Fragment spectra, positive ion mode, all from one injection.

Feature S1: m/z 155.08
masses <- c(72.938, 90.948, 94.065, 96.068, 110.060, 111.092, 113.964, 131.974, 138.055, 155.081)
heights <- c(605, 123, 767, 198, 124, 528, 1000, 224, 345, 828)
Small ions: 111.092 C6H11N2+, 110.060 C6H8NO+, 94.065 C6H8N+. Formula: undetermined. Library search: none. Eluted at 52 s.

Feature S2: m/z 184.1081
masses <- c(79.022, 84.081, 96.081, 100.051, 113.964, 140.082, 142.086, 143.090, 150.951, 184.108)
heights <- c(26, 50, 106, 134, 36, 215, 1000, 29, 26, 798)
Small ions: 142.086 C7H12NO2+, 140.082 C6H10N3O+, 100.051 C3H6N3O+, 96.081 C6H10N+, 84.081 C5H10N+. Formula: undetermined. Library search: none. Eluted at 52 s.

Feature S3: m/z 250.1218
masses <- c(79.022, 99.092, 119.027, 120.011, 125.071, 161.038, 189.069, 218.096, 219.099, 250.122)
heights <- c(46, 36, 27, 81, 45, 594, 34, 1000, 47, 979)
Formula: undetermined. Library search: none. Eluted at 53 s.

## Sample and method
Source: Euphorbiaceae
Mass spectrometer: Q-Exactive Plus
Preparation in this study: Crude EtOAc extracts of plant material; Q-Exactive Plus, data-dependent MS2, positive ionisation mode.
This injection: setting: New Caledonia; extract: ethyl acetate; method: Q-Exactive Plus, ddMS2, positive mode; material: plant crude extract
Project: New Caledonian Euphorbiaceae part1
Tags: euphorbiaceae, new-caledonia
